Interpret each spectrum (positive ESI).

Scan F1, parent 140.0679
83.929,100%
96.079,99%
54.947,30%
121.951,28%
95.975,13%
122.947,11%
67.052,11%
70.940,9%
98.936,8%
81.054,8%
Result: Ion formula probably C5H11NNaO2+. The call may need more than this one scan. Some main peaks are unassigned, so the spectrum may be mixed.

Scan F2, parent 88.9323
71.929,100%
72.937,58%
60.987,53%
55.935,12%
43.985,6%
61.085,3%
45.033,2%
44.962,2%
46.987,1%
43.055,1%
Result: Reads as inorganic or metal-containing ion. (p = 0.80).

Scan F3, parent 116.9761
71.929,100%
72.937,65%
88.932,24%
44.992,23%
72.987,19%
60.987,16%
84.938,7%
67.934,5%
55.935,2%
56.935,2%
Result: Reads as inorganic or metal-containing ion. (p = 0.80).

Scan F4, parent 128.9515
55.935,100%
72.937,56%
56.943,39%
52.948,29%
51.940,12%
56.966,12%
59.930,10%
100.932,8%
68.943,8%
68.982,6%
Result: Reads as inorganic or metal-containing ion. (p = 0.80).

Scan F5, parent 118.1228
59.073,100%
44.050,87% C2H6N+ (loss of C4H10O)
72.081,80% C4H10N+ (loss of C2H6O)
58.066,68% C3H8N+ (loss of C3H8O)
100.112,40% C6H14N+ (loss of H2O)
118.123,34% C6H16NO+ (precursor)
45.034,32% C2H5O+ (loss of C4H11N)
74.097,22% C4H12N+ (loss of C2H4O)
72.937,20%
71.928,8%
Result: [M+H]+ of C6H15NO, probably N,N-Diethylethanolamine, CCN(CC)CCO. Likely class: Organonitrogen compounds. (p = 0.79).
Ranked candidates for C6H15NO [M+H]+: N,N-Diethylethanolamine, CCN(CC)CCO 79%; not listed 21%

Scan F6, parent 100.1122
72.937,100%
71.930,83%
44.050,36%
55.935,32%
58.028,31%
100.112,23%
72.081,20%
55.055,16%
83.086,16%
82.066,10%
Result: Likely formula C6H13N ([M+H]+, ion C6H14N+). Some main peaks are unassigned, so the spectrum may be mixed.

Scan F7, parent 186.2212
186.221,100% C12H28N+ (precursor)
130.160,63%
57.070,41% C4H9+
74.096,27% C4H12N+
41.039,17% C3H5+
107.965,7%
140.143,6%
128.140,6%
84.960,5%
70.065,4%
Result: Ion formula probably C12H28N+. The call may need more than this one scan. (p = 0.84).

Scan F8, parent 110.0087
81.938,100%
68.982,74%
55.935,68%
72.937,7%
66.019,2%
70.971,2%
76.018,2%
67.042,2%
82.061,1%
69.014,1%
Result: Reads as inorganic or metal-containing ion. (p = 0.80).

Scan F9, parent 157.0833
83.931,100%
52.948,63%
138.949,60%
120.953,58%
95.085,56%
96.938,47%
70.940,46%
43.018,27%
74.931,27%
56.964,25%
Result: Unassigned.

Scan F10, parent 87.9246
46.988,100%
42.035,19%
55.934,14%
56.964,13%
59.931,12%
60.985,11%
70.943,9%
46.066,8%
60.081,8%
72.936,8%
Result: Reads as inorganic or metal-containing ion. (p = 0.80).

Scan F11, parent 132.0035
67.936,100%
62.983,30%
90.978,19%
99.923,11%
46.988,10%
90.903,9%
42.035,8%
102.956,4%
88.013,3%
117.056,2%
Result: Reads as inorganic or metal-containing ion. (p = 0.80).

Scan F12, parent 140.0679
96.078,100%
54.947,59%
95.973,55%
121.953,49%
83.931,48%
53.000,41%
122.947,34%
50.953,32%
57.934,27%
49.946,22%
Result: Ion formula probably C5H11NNaO2+. The call may need more than this one scan. Some main peaks are unassigned, so the spectrum may be mixed.

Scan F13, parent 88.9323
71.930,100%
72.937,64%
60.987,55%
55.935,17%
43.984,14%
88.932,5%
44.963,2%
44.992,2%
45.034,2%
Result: Reads as inorganic or metal-containing ion. (p = 0.80).

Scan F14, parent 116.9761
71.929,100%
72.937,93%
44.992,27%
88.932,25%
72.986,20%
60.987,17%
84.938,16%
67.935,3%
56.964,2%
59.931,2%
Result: Reads as inorganic or metal-containing ion. (p = 0.80).

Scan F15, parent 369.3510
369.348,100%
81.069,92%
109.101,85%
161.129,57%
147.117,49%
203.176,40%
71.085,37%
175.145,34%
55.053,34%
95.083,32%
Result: Fragments with one fitting formula: 147.117 C11H15+, 109.101 C8H13+, 81.069 C6H9+, 71.085 C5H11+, 55.053 C4H7+.

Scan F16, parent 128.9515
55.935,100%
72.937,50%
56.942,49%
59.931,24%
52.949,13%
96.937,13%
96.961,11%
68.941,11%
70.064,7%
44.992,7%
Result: Reads as inorganic or metal-containing ion. (p = 0.80).

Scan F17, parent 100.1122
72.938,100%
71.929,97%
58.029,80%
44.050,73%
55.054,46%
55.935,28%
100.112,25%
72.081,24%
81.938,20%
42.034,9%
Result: Likely formula C6H13N ([M+H]+, ion C6H14N+). Some main peaks are unassigned, so the spectrum may be mixed.

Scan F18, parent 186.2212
186.220,100% C12H28N+ (precursor)
57.070,22% C4H9+
130.157,17%
41.039,13% C3H5+
128.140,4%
74.094,4%
72.080,3% C4H10N+
126.873,2%
72.936,2%
156.116,2%
Result: Ion formula probably C12H28N+. The call may need more than this one scan. (p = 0.68).

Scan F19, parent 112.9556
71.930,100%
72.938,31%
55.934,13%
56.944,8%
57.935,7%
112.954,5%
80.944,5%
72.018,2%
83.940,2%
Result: Reads as inorganic or metal-containing ion. (p = 0.80).

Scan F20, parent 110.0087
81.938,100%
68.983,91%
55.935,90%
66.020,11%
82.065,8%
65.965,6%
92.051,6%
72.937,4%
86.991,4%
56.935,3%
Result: Reads as inorganic or metal-containing ion. (p = 0.80).

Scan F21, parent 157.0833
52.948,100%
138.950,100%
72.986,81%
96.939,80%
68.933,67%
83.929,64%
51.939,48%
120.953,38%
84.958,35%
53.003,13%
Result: Reads as inorganic or metal-containing ion. (p = 0.80).

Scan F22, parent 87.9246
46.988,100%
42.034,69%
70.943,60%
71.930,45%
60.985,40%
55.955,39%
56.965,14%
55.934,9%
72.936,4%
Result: Reads as inorganic or metal-containing ion. (p = 0.80).

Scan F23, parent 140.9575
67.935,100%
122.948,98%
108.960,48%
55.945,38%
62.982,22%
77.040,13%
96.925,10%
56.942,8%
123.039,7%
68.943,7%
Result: Reads as inorganic or metal-containing ion. (p = 0.80).

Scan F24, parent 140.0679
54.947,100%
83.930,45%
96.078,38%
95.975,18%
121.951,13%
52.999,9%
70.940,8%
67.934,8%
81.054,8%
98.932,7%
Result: Ion formula probably C5H11NNaO2+. The call may need more than this one scan. Some main peaks are unassigned, so the spectrum may be mixed.

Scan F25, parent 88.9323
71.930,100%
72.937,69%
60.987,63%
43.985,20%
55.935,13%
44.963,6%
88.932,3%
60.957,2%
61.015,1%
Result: Reads as inorganic or metal-containing ion. (p = 0.80).

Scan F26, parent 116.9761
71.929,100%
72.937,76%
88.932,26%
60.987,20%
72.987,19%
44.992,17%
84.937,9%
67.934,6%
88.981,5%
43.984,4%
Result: Reads as inorganic or metal-containing ion. (p = 0.80).

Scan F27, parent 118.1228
59.073,100%
58.066,92% C3H8N+ (loss of C3H8O)
72.081,79% C4H10N+ (loss of C2H6O)
100.112,58% C6H14N+ (loss of H2O)
44.050,52% C2H6N+ (loss of C4H10O)
45.034,40% C2H5O+ (loss of C4H11N)
118.123,35% C6H16NO+ (precursor)
74.096,30% C4H12N+ (loss of C2H4O)
72.936,20%
46.066,7% C2H8N+ (loss of C4H8O)
Result: [M+H]+ of C6H15NO, probably N,N-Diethylethanolamine, CCN(CC)CCO. Likely class: Organonitrogen compounds. (p = 0.79).
Ranked candidates for C6H15NO [M+H]+: N,N-Diethylethanolamine, CCN(CC)CCO 79%; not listed 21%

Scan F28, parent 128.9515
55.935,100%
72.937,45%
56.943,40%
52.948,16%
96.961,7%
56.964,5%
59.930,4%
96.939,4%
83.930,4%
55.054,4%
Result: Reads as inorganic or metal-containing ion. (p = 0.80).

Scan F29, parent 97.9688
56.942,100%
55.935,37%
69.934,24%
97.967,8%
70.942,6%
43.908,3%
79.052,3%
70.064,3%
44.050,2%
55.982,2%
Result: Reads as inorganic or metal-containing ion. (p = 0.80).

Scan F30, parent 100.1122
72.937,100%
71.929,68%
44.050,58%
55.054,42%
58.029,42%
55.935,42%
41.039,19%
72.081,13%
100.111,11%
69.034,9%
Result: Likely formula C6H13N ([M+H]+, ion C6H14N+). Some main peaks are unassigned, so the spectrum may be mixed.

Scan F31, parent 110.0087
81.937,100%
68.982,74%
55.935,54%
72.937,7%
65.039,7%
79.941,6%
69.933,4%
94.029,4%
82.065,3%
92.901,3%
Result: Reads as inorganic or metal-containing ion. (p = 0.80).

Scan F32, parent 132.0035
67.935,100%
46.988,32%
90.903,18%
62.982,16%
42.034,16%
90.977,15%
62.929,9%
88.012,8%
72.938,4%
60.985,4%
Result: Reads as inorganic or metal-containing ion. (p = 0.80).

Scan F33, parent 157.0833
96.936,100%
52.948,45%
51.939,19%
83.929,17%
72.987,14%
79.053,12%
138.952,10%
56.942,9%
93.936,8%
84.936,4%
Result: Reads as inorganic or metal-containing ion. (p = 0.80).

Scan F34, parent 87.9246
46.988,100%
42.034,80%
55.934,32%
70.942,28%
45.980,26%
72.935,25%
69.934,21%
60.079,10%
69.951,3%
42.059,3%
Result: Reads as inorganic or metal-containing ion. (p = 0.80).

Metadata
Organism or sample type: Homo sapiens
Acquired on: 6545 Q-TOF LC/MS
Study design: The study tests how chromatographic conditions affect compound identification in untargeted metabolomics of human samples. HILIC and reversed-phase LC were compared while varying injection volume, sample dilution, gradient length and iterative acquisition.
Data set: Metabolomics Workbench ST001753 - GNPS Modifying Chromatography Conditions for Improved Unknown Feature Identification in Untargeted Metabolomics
Tags: GNPS
